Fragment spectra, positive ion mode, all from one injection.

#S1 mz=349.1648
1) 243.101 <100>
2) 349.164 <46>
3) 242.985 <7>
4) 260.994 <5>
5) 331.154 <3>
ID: Tentative composition C19H25O6+. Estimated probability 0.83. RT 52 s.
Peak assignments: 349.164 C19H25O6+ precursor; 243.101 C15H15O3+
Ranked candidates for C19H24O6 [M+H]+: Tagitinin F, C=C1C(=O)OC2C=C(C)C3(O)C=CC(C)(CC(OC(=O)C(C)C)C12)O3 0.17; C=C1C(=O)OC2C1C(OC(=O)C(C)C)CC(=C)C1(O)C=CC(C)(O)C21 0.03; not listed 0.80

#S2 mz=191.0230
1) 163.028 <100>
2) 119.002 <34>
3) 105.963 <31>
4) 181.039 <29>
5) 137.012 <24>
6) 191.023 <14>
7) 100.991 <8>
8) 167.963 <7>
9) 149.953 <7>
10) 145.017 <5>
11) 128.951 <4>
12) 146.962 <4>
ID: Likely metal adduct ion. Estimated probability 0.63. RT 52 s.

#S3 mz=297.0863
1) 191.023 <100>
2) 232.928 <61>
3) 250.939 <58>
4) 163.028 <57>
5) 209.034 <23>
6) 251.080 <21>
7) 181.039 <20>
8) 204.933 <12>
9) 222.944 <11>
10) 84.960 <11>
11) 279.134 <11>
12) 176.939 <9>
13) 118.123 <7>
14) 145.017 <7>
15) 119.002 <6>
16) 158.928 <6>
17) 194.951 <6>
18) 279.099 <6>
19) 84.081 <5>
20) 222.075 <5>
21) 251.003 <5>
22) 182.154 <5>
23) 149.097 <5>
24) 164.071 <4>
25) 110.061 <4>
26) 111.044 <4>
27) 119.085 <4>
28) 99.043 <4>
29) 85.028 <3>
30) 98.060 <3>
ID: Tentative composition C16H13N2O4+. This spectrum alone may not be enough to confirm it. RT 53 s.

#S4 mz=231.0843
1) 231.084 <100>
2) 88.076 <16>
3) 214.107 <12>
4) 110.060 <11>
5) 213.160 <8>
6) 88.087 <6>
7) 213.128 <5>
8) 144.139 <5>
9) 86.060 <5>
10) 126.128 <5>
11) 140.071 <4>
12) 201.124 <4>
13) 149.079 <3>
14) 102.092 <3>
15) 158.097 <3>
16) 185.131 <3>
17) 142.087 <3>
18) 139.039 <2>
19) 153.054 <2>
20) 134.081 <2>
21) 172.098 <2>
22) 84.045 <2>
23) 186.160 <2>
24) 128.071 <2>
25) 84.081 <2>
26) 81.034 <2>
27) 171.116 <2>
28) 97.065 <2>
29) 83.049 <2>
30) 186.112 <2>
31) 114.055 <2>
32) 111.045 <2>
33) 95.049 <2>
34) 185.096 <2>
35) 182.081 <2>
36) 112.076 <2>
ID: Fragments with one fitting formula: 158.097 C11H12N+, 153.054 C8H9O3+, 140.071 C7H10NO2+, 128.071 C6H10NO2+, 114.055 C5H8NO2+, 112.076 C6H10NO+, 110.060 C6H8NO+, 95.049 C6H7O+, 88.087 C3H10N3+, 88.076 C4H10NO+, 86.060 C4H8NO+, 84.081 C5H10N+, 84.045 C4H6NO+, 81.034 C5H5O+. No confident formula. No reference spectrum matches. RT 56 s.

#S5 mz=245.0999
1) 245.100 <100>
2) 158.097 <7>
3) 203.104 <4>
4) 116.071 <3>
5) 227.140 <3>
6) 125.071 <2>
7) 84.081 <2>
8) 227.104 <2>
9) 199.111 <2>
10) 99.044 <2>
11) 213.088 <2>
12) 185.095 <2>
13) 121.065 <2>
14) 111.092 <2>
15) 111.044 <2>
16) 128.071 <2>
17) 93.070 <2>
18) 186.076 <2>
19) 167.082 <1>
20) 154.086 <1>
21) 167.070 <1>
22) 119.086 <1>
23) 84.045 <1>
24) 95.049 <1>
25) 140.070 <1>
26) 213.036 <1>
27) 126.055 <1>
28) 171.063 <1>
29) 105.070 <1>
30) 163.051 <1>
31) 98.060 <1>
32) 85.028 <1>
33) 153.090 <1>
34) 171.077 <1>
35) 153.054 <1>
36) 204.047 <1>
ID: Fragments with one fitting formula: 171.077 C7H11N2O3+, 167.082 C8H11N2O2+, 154.086 C8H12NO2+, 153.054 C8H9O3+, 140.070 C7H10NO2+, 128.071 C6H10NO2+, 126.055 C6H8NO2+, 121.065 C8H9O+, 119.086 C9H11+, 116.071 C5H10NO2+, 111.092 C6H11N2+, 105.070 C8H9+, 98.060 C5H8NO+, 95.049 C6H7O+, 93.070 C7H9+, 84.081 C5H10N+, 84.045 C4H6NO+. No confident formula. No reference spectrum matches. RT 57 s.

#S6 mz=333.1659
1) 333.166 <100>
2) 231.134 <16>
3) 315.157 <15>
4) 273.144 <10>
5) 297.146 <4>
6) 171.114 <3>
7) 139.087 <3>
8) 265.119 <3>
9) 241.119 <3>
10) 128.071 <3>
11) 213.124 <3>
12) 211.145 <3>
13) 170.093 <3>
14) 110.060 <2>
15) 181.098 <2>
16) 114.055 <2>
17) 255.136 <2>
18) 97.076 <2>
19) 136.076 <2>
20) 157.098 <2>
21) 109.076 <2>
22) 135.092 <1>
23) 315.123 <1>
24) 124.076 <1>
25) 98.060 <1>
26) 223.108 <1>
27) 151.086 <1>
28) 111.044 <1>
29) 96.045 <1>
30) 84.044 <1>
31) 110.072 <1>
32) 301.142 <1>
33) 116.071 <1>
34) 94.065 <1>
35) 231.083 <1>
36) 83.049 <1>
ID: Likely formula C14H24N2O7 ([M+H]+, ion C14H25N2O7+). Estimated probability 0.77. RT 58 s.
Peak assignments: 333.166 C14H25N2O7+ precursor; 297.146 C14H21N2O5+ (2 H2O lost); 273.144 C12H21N2O5+ (C2H4O2 lost); 265.119 C13H17N2O4+ (CH8O3 lost); 241.119 C11H17N2O4+ (C3H8O3 lost); 231.134 C10H19N2O4+; 223.108 C11H15N2O3+; 213.124 C10H17N2O3+; 211.145 C11H19N2O2+; 171.114 C8H15N2O2+; 157.098 C7H13N2O2+; 151.086 C8H11N2O+; 139.087 C7H11N2O+; 136.076 C8H10NO+; 135.092 C8H11N2+; 128.071 C6H10NO2+; 124.076 C7H10NO+; 116.071 C5H10NO2+; 114.055 C5H8NO2+; 111.044 C6H7O2+; 110.060 C6H8NO+; 109.076 C6H9N2+; 98.060 C5H8NO+; 97.076 C5H9N2+; 96.045 C5H6NO+; 94.065 C6H8N+; 84.044 C4H6NO+; 83.049 C5H7O+

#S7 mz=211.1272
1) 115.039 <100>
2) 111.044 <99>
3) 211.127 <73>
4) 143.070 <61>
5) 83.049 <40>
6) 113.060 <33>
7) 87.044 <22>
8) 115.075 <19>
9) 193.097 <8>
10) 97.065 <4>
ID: No confident formula. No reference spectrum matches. RT 58 s.

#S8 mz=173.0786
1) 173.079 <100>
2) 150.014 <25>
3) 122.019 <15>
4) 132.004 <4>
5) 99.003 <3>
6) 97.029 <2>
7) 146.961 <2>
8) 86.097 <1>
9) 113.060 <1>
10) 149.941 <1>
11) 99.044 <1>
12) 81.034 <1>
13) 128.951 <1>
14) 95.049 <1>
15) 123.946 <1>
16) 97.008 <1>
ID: Tentative composition C6H14NaO4+. RT 60 s.

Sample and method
Source given for the study: environmental samples
Acquired on: Q Exactive
Study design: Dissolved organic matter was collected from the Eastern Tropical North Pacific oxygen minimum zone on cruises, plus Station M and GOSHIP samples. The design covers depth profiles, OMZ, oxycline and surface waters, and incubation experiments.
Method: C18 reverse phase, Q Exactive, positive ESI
Extract: solid phase extraction (PPL), methanol
Setting: Station M
Material: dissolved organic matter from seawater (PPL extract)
Title: Lab ETNP 2017 and 2018
